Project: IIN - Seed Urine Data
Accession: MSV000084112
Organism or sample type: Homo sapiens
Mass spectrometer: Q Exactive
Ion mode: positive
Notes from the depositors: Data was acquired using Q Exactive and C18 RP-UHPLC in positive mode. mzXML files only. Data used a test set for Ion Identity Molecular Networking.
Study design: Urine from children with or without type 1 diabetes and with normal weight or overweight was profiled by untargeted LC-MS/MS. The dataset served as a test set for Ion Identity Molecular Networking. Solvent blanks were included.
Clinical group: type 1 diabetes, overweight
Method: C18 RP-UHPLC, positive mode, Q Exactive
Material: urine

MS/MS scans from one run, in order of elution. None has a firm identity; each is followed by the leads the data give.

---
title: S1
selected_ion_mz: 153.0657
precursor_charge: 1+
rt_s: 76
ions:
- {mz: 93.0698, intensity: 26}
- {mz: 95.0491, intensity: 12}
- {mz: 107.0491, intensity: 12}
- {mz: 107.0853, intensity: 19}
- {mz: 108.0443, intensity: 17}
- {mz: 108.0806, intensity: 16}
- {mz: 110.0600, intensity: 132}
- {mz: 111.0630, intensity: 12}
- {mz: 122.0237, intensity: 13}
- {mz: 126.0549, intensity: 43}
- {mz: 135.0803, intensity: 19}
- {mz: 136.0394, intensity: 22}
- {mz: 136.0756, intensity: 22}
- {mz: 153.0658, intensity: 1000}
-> [M+H]+ of C7H8N2O2; best candidate, uncertain: N1-Methyl-2-pyridone-5-carboxamide, Cn1cc(C(N)=O)ccc1=O. Estimated probability 0.61.
Chance of each structure for C7H8N2O2 [M+H]+: N1-Methyl-2-pyridone-5-carboxamide, Cn1cc(C(N)=O)ccc1=O (0.61); something else (0.39)
Fragment ions: 153.0658: precursor; 136.0394: C7H6NO2+ (loss of NH3); 126.0549: C6H8NO2+ (loss of HCN); 122.0237: C6H4NO2+ (loss of CH5N); 110.0600: C6H8NO+ (loss of HNCO); 108.0443: C6H6NO+ (loss of CH3NO); 95.0491: C6H7O+ (loss of CH2N2O)

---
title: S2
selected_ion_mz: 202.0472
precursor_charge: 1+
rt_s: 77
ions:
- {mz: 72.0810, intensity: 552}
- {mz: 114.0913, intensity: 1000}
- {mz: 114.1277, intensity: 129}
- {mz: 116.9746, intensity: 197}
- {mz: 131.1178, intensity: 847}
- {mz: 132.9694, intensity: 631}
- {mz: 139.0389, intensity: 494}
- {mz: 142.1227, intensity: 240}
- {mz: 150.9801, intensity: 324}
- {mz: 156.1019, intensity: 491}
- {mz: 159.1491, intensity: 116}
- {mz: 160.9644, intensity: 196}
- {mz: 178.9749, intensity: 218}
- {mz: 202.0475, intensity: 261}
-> Tentative composition C9H9NNaO3+. This ion alone may not settle the call. Much of the strong signal is not assigned to this ion.

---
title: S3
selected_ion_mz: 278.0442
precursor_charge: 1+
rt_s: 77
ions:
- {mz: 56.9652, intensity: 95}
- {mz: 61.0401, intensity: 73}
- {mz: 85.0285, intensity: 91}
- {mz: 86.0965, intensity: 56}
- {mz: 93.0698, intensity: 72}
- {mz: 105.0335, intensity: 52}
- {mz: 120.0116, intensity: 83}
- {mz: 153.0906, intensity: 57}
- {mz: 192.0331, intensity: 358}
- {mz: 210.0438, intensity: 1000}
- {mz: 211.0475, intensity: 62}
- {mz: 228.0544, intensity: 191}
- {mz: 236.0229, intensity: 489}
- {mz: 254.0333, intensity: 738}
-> Low-mass fragments fit 93.0698 C7H9+, 86.0965 C5H12N+, 85.0285 C4H5O2+. No formula scored well. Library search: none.

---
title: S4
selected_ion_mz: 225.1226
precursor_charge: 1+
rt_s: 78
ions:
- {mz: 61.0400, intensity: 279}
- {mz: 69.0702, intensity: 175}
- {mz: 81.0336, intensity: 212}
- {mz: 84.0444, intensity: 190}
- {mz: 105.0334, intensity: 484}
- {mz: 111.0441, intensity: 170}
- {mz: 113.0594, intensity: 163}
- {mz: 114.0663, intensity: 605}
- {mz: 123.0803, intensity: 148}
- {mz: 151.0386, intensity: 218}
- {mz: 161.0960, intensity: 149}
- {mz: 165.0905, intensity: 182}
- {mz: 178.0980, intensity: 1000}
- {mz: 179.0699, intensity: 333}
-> Tentative composition C11H17N2O3+. Estimated probability 0.78.
Chance of each structure for C11H16N2O3 [M+H]+: Butalbital, C=CCC1(CC(C)C)C(=O)NC(=O)NC1=O (0.22); Vinbarbital, CCC=C(C)C1(CC)C(=O)NC(=O)NC1=O (0.18); Talbutal, C=CCC1(C(C)CC)C(=O)NC(=O)NC1=O (0.04); 5-Allyl-5-butylbarbituric acid, C=CCC1(CCCC)C(=O)NC(=O)NC1=O (0.04); something else (0.52)
Fragment ions: 179.0699: C10H11O3+ (loss of CH6N2); 165.0905: C10H13O2+ (loss of CH4N2O); 151.0386: C8H7O3+ (loss of C3H10N2); 123.0803: C8H11O+; 113.0594: C6H9O2+; 111.0441: C6H7O2+; 105.0334: C7H5O+; 84.0444: C4H6NO+; 81.0336: C5H5O+; 69.0702: C5H9+

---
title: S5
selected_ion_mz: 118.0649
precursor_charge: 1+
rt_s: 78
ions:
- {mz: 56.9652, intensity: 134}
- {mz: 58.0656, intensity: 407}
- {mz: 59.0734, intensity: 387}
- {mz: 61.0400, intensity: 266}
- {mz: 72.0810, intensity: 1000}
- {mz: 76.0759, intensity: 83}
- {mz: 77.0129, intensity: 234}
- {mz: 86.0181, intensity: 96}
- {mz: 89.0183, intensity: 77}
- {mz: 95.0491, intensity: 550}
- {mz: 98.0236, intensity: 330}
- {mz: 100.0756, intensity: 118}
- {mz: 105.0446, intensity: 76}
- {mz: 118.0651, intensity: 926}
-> Tentative composition C8H8N+.

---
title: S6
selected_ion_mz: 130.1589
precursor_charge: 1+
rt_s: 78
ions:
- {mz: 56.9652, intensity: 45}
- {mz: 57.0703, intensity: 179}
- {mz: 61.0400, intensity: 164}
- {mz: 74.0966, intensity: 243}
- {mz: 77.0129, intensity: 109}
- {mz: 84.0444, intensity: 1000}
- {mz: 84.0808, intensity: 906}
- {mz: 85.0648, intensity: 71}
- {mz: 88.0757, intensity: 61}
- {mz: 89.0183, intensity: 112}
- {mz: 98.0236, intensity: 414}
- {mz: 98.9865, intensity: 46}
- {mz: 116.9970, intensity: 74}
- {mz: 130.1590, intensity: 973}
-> Ion formula C8H20N+; adduct and structure open. Much of the strong signal is not assigned to this ion.

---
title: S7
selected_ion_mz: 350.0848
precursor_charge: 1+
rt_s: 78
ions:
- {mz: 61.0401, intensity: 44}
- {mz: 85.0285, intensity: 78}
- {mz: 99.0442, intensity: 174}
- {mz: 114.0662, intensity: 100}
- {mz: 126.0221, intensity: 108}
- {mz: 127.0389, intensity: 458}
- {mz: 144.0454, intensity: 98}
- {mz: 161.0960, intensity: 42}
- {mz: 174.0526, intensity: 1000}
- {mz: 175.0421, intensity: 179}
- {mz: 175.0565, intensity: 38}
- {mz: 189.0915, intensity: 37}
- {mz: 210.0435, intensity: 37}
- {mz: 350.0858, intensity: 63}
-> [M+Na]+ of C14H17NO8; a weak lead is Acetaminophen glucuronide, CC(=O)Nc1ccc(OC2OC(C(=O)O)C(O)C(O)C2O)cc1 or something close to it. Estimated probability 0.55.
Chance of each structure for C14H17NO8 [M+Na]+: Acetaminophen glucuronide, CC(=O)Nc1ccc(OC2OC(C(=O)O)C(O)C(O)C2O)cc1 (0.55); something else (0.45)
Fragment ions: 350.0858: precursor; 174.0526: C8H9NNaO2+; 161.0960: C11H13O+; 127.0389: C6H7O3+; 99.0442: C5H7O2+; 85.0285: C4H5O2+

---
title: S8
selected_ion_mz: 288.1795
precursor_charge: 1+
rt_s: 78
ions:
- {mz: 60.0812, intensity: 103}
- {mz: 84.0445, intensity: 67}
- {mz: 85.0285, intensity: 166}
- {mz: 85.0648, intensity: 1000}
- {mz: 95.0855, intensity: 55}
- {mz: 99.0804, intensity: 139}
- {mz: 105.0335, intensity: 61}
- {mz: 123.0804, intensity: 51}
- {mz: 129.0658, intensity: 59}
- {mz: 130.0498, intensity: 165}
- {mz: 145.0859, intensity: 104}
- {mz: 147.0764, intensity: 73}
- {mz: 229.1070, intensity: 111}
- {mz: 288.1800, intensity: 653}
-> Ion C14H26NO5+, likely [M+H]+ of C14H25NO5; structure open. Estimated probability 0.89.
Chance of each structure for C14H25NO5 [M+H]+: C[N+](C)(C)CC(CC(=O)[O-])OC(=O)CC1CCCCO1 (in silico) (0.09); something else (0.91)
Fragment ions: 288.1800: precursor; 229.1070: C11H17O5+ (loss of C3H9N); 145.0859: C7H13O3+; 130.0498: C5H8NO3+; 123.0804: C8H11O+; 105.0335: C7H5O+; 99.0804: C6H11O+; 95.0855: C7H11+; 85.0648: C5H9O+; 85.0285: C4H5O2+; 84.0445: C4H6NO+; 60.0812: C3H10N+

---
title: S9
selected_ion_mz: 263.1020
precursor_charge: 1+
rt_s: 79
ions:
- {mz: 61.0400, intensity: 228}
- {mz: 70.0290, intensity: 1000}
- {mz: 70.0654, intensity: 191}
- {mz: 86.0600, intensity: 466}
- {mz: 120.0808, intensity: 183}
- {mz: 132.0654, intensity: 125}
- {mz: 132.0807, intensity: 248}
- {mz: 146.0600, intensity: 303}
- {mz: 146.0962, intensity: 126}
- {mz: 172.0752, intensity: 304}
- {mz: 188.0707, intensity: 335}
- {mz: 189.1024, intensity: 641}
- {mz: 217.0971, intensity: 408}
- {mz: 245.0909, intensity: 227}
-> Ion C13H15N2O4+, likely [M+H]+ of C13H14N2O4; structure open. A better scan would help confirm this. Estimated probability 0.83.
Chance of each structure for C13H14N2O4 [M+H]+: O=C(O)CC1NC(=O)C(Cc2ccccc2)NC1=O (0.19); 2-(3-amino-2,5-dioxopyrrolidin-1-yl)-3-phenylpropanoic acid, NC1CC(=O)N(C(Cc2ccccc2)C(=O)O)C1=O (0.04); 6-amino-3-benzyl-1,4-oxazocane-2,5,8-trione, NC1CC(=O)OC(=O)C(Cc2ccccc2)NC1=O (0.03); 5-benzyl-1-methyl-3,6-dioxopiperazine-2-carboxylic acid, CN1C(=O)C(Cc2ccccc2)NC(=O)C1C(=O)O (0.03); something else (0.71)
Fragment ions: 245.0909: C13H13N2O3+ (loss of H2O); 217.0971: C12H13N2O2+ (loss of CH2O2); 189.1024: C11H13N2O+ (loss of C2H2O3); 188.0707: C11H10NO2+ (loss of C2H5NO2); 172.0752: C11H10NO+ (loss of C2H5NO3); 146.0962: C10H12N+; 146.0600: C9H8NO+; 132.0807: C9H10N+; 132.0654: C5H10NO3+; 120.0808: C8H10N+; 86.0600: C4H8NO+; 70.0654: C4H8N+; 70.0290: C3H4NO+

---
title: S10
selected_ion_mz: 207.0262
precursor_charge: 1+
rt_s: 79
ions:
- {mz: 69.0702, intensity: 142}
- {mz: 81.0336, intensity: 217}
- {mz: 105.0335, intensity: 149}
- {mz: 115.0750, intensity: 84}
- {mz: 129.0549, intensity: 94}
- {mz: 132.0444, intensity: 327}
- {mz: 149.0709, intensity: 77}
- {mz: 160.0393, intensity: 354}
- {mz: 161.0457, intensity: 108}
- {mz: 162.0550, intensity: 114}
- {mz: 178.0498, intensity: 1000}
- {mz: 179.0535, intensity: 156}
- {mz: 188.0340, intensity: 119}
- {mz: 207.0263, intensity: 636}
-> Tentative composition C8H8NaO5+. This ion alone may not settle the call. Much of the strong signal is not assigned to this ion.

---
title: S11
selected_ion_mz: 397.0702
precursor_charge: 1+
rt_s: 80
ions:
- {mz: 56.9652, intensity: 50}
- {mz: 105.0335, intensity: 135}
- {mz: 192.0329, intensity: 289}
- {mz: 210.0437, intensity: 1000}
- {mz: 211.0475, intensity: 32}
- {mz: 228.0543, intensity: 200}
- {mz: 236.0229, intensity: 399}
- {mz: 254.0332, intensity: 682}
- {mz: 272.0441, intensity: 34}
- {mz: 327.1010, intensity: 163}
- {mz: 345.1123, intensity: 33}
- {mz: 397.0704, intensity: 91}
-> Ranked ion formulas (unconfirmed): C16H17N2O8S+ (85% of fragment height). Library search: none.

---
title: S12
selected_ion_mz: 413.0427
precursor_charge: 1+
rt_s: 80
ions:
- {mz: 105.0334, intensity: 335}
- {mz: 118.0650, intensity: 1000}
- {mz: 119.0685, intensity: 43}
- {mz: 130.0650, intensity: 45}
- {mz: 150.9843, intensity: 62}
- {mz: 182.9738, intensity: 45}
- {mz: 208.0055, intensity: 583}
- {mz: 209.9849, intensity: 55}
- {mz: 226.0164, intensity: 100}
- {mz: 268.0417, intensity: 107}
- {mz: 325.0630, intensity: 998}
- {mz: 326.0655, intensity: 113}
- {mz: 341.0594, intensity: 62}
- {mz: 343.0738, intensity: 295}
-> Reads as iron adduct ion (FeC18H17N2O6+). Estimated probability 0.65.

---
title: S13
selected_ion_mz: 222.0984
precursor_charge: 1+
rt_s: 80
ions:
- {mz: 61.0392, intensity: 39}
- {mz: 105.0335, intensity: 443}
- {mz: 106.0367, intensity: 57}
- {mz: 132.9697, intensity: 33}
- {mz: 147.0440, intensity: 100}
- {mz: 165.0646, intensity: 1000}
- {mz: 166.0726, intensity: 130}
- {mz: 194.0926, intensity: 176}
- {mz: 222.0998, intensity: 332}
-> [M+H]+ of C9H11N5O2; best candidate, uncertain: Isosepiapterin, CCC(=O)C1=Nc2c([nH]c(N)nc2=O)NC1. Estimated probability 0.64.
Chance of each structure: Isosepiapterin, CCC(=O)C1=Nc2c([nH]c(N)nc2=O)NC1 as [M+H]+ (0.64); Dihydrobiopterin, CC(O)C(O)C1=Nc2c([nH]c(N)nc2=O)NC1 as [M+H-H2O]+ (0.08); something else (0.28)
Fragment ions: 222.0998: precursor; 166.0726: C6H8N5O+ (loss of C3H4O); 165.0646: C6H7N5O+•

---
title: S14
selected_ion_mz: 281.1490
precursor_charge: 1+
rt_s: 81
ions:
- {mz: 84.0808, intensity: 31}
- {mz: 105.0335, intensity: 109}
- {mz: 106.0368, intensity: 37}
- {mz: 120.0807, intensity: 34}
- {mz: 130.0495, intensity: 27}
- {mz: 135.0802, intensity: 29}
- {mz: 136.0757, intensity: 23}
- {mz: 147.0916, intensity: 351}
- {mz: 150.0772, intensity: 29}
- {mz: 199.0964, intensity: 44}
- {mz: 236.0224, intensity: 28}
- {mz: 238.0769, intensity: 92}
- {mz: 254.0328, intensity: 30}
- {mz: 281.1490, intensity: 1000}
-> Low-mass fragments fit 147.0916 C9H11N2+, 136.0757 C8H10NO+, 130.0495 C5H8NO3+, 120.0807 C8H10N+, 84.0808 C5H10N+. Ranked ion formulas (unconfirmed): C14H21N2O4+ (68% of fragment height). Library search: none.

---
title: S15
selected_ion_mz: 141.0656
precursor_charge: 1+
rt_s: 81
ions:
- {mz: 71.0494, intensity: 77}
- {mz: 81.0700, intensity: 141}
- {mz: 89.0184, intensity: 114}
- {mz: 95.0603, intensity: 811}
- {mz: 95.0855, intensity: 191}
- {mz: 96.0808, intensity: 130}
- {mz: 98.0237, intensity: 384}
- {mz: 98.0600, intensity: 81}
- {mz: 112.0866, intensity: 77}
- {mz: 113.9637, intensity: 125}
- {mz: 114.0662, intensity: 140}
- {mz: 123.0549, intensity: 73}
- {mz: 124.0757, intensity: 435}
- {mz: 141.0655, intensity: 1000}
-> Ion C6H9N2O2+, likely [M+H]+ of C6H8N2O2; structure open. Estimated probability 0.89.
Fragment ions: 141.0655: precursor; 123.0549: C6H7N2O+ (loss of H2O); 98.0600: C5H8NO+ (loss of HNCO); 98.0237: C4H4NO2+ (loss of C2H5N); 95.0603: C5H7N2+ (loss of CH2O2); 71.0494: C4H7O+ (loss of C2H2N2O)

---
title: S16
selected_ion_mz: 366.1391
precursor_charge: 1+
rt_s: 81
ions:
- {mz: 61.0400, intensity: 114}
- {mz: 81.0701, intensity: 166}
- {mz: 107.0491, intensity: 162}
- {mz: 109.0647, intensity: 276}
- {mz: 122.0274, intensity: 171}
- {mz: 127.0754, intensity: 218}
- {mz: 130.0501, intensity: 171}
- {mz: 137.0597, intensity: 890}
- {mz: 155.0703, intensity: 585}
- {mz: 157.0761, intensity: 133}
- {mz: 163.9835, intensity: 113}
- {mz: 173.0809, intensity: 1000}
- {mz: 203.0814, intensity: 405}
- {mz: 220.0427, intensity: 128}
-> Ion C14H24NO10+, likely [M+NH4]+ of C14H20O10; structure open. Estimated probability 0.76.
Fragment ions: 173.0809: C8H13O4+; 163.9835: C3H2NO7+; 155.0703: C8H11O3+; 137.0597: C8H9O2+; 127.0754: C7H11O2+; 109.0647: C7H9O+; 107.0491: C7H7O+; 81.0701: C6H9+

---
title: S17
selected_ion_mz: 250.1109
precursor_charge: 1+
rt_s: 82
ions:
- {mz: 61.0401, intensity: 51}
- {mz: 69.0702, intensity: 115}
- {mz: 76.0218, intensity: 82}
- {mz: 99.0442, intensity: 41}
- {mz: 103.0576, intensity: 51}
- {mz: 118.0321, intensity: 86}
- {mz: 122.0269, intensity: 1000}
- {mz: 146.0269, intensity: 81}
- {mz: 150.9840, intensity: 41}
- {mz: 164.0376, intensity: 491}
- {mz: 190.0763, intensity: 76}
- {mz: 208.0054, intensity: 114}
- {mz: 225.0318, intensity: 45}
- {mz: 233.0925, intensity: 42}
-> Ion C10H20NO4S+, likely [M+H]+ of C10H19NO4S; structure open. Estimated probability 0.72.
Chance of each structure for C10H19NO4S [M+H]+: N-acetylfelinine*, CC(=O)NC(CSC(C)(C)CCO)C(=O)O (0.18); something else (0.82)
Fragment ions: 164.0376: C5H10NO3S+ (loss of C5H10O); 146.0269: C5H8NO2S+; 122.0269: C3H8NO2S+; 118.0321: C4H8NOS+; 103.0576: C5H11S+; 99.0442: C5H7O2+; 76.0218: C2H6NS+; 69.0702: C5H9+

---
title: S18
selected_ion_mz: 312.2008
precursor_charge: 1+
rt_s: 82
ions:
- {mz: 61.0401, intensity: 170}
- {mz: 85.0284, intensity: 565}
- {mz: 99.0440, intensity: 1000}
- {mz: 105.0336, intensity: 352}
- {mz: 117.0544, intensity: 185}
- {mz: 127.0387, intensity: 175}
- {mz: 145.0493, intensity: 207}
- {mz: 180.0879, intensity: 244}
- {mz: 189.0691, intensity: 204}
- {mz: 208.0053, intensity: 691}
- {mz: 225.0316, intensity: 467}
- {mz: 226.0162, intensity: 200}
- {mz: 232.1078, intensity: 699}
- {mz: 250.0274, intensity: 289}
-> Tentative composition C13H30NO7+. This spectrum alone may not be enough to confirm it.

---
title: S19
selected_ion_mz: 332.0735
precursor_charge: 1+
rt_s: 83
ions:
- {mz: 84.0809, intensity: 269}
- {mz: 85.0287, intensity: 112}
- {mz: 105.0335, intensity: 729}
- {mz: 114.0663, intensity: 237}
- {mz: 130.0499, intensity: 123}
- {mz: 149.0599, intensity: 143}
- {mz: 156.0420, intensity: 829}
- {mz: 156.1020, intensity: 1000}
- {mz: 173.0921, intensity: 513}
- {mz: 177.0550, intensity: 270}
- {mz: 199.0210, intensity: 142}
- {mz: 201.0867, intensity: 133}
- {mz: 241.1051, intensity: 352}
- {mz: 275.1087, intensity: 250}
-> Ion formula C14H15NNaO7+; adduct and structure open. This ion alone may not settle the call.

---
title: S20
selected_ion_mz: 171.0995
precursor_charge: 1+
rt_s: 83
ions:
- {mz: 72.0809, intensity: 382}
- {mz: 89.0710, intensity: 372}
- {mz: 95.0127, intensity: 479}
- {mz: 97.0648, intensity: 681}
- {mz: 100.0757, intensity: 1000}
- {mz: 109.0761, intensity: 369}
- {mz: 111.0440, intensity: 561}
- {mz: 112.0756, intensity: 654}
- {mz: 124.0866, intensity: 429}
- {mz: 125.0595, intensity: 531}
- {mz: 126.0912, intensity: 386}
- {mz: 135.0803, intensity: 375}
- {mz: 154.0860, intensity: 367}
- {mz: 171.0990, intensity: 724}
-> Ion formula C7H16NaO3+; adduct and structure open. This ion alone may not settle the call. Much of the strong signal is not assigned to this ion.

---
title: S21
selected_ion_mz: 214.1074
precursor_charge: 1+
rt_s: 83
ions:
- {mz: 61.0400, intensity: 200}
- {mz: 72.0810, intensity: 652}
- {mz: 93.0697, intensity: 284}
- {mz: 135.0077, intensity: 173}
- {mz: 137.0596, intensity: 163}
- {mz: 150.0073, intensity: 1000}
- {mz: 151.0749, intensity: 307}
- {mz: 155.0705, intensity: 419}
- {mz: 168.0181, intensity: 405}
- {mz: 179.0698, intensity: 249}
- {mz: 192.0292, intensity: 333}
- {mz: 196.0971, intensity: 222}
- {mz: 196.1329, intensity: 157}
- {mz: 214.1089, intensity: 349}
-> Ion C10H16NO4+, likely [M+H]+ of C10H15NO4; structure open. Estimated probability 0.75.
Fragment ions: 214.1089: precursor; 196.0971: C10H14NO3+ (loss of H2O); 179.0698: C10H11O3+ (loss of H2O + NH3); 155.0705: C8H11O3+ (loss of C2H5NO); 151.0749: C9H11O2+ (loss of CH5NO2); 137.0596: C8H9O2+ (loss of C2H7NO2); 93.0697: C7H9+; 72.0810: C4H10N+

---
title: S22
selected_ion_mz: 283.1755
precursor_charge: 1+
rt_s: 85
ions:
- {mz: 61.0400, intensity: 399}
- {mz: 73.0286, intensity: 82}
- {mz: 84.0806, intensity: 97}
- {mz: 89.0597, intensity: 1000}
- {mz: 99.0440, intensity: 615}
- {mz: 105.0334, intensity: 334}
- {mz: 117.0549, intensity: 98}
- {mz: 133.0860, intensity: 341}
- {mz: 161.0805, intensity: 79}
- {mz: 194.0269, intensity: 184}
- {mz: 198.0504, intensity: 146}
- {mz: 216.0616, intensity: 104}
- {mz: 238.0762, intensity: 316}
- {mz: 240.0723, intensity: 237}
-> [M+H]+ of C12H26O7; probably Hexaethylene glycol, OCCOCCOCCOCCOCCOCCO or a near isomer. Estimated probability 0.76.
Chance of each structure for C12H26O7 [M+H]+: Hexaethylene glycol, OCCOCCOCCOCCOCCOCCO (0.49); something else (0.51)
Fragment ions: 133.0860: C6H13O3+; 117.0549: C5H9O3+; 105.0334: C7H5O+; 99.0440: C5H7O2+; 89.0597: C4H9O2+; 73.0286: C3H5O2+

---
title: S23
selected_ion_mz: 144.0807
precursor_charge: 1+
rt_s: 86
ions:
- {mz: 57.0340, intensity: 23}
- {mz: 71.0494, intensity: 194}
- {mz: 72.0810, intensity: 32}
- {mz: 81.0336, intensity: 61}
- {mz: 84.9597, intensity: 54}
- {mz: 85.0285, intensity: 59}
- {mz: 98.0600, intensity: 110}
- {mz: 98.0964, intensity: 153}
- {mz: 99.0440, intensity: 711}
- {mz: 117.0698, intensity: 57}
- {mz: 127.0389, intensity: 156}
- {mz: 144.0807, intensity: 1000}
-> Tentative composition C10H10N+. A better scan would help confirm this. Much of the strong signal is not assigned to this ion.

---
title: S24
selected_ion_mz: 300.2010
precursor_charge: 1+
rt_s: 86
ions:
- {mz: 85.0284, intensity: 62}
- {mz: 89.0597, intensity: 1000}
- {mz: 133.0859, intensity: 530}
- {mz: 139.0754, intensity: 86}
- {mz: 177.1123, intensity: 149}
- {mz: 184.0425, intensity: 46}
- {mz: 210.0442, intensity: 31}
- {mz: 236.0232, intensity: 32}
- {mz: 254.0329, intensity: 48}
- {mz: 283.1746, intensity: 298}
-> Likely Hexaethylene glycol, OCCOCCOCCOCCOCCOCCO (C12H26O7, [M+NH4]+). Class: Organooxygen compounds. Estimated probability 0.75.
Chance of each structure for C12H26O7 [M+NH4]+: Hexaethylene glycol, OCCOCCOCCOCCOCCOCCO (0.75); something else (0.25)
Fragment ions: 283.1746: C12H27O7+ (loss of NH3); 139.0754: C8H11O2+; 133.0859: C6H13O3+; 89.0597: C4H9O2+; 85.0284: C4H5O2+

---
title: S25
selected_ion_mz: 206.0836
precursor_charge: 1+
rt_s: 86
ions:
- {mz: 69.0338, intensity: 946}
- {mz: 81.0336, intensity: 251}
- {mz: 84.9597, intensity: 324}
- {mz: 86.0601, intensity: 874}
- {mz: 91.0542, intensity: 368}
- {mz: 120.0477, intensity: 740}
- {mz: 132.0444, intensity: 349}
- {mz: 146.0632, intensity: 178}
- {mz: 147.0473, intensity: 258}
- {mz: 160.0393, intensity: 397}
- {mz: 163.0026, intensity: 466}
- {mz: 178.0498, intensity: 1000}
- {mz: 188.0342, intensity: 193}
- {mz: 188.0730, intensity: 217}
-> Ion C8H16NO3S+, likely [M+H]+ of C8H15NO3S; structure open. Estimated probability 0.80.
Fragment ions: 188.0730: C8H14NO2S+ (loss of H2O); 147.0473: C6H11O2S+ (loss of C2H5NO); 146.0632: C6H12NOS+ (loss of C2H4O2); 120.0477: C4H10NOS+ (loss of C4H6O2); 91.0542: C7H7+; 86.0601: C4H8NO+; 81.0336: C5H5O+; 69.0338: C4H5O+

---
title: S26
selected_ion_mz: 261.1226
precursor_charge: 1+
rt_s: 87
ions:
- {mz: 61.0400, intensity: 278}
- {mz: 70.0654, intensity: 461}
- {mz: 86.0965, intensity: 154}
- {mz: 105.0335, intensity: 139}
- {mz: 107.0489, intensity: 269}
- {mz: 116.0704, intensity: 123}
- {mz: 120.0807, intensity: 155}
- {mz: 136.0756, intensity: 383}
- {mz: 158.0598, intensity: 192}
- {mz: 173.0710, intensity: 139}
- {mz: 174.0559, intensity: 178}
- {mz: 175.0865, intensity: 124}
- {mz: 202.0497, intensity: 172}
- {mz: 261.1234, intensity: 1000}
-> [M+H]+ of C14H16N2O3; probably cyclo(tyrosyl-prolyl), O=C1NC(Cc2ccc(O)cc2)C(=O)N2CCCC12 or a near isomer. Estimated probability 0.90.
Chance of each structure for C14H16N2O3 [M+H]+: cyclo(tyrosyl-prolyl), O=C1NC(Cc2ccc(O)cc2)C(=O)N2CCCC12 (0.33); something else (0.67)
Fragment ions: 261.1234: precursor; 202.0497: C11H8NO3+ (loss of C3H9N); 175.0865: C10H11N2O+ (loss of C4H6O2); 174.0559: C10H8NO2+ (loss of C4H9NO); 173.0710: C10H9N2O+ (loss of C4H8O2); 158.0598: C10H8NO+; 136.0756: C8H10NO+; 120.0807: C8H10N+; 116.0704: C5H10NO2+; 107.0489: C7H7O+; 105.0335: C7H5O+; 86.0965: C5H12N+; 70.0654: C4H8N+

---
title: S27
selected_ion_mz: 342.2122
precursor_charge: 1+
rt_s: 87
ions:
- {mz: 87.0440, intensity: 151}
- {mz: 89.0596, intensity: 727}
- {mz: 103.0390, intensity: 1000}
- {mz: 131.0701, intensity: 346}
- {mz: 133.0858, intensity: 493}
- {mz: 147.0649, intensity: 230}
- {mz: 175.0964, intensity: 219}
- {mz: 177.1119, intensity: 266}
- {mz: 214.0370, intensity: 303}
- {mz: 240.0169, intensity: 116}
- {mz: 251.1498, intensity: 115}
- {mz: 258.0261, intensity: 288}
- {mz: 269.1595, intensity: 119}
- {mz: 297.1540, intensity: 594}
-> [M+NH4]+ of C14H28O8; a weak lead is CCOC(=O)COCCOCCOCCOCCOCCO or something close to it. Estimated probability 0.50.
Chance of each structure for C14H28O8 [M+NH4]+: CCOC(=O)COCCOCCOCCOCCOCCO (0.42); something else (0.58)
Fragment ions: 297.1540: C12H25O8+ (loss of C2H7N); 269.1595: C11H25O7+ (loss of C3H7NO); 251.1498: C11H23O6+ (loss of C3H9NO2); 177.1119: C8H17O4+; 175.0964: C8H15O4+; 147.0649: C6H11O4+; 133.0858: C6H13O3+; 131.0701: C6H11O3+; 103.0390: C4H7O3+; 89.0596: C4H9O2+; 87.0440: C4H7O2+

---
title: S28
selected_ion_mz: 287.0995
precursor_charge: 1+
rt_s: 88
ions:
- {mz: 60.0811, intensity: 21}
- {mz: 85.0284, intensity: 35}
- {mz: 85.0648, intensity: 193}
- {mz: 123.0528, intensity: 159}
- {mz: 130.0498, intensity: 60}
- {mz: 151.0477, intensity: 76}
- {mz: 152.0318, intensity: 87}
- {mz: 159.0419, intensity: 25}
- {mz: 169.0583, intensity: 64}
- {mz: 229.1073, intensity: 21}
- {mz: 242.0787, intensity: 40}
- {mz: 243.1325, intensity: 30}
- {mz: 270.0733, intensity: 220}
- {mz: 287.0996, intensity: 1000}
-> [M+Na]+ of C13H16N2O4; best candidate, uncertain: Phenylacetylglutamine, NC(=O)CCC(NC(=O)Cc1ccccc1)C(=O)O. Estimated probability 0.65.
Chance of each structure for C13H16N2O4 [M+Na]+: Phenylacetylglutamine, NC(=O)CCC(NC(=O)Cc1ccccc1)C(=O)O (0.65); something else (0.35)
Fragment ions: 287.0996: precursor; 270.0733: C13H13NNaO4+ (loss of NH3); 242.0787: C12H13NNaO3+ (loss of CH3NO); 169.0583: C5H10N2NaO3+; 159.0419: C8H8NaO2+; 152.0318: C5H7NNaO3+; 151.0477: C5H8N2NaO2+; 130.0498: C5H8NO3+; 123.0528: C4H8N2NaO+; 85.0648: C5H9O+; 85.0284: C4H5O2+; 60.0811: C3H10N+

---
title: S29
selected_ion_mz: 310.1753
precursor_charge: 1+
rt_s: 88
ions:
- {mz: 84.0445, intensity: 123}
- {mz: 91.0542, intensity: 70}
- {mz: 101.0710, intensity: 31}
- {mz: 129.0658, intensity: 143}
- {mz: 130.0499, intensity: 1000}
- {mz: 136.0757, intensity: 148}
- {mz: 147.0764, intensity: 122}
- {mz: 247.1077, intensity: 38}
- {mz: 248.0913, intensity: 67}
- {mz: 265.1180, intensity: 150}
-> Tentative composition C15H24N3O4+. Estimated probability 0.89.
Fragment ions: 265.1180: C13H17N2O4+ (loss of C2H7N); 147.0764: C5H11N2O3+; 136.0757: C8H10NO+; 130.0499: C5H8NO3+; 129.0658: C5H9N2O2+; 91.0542: C7H7+; 84.0445: C4H6NO+
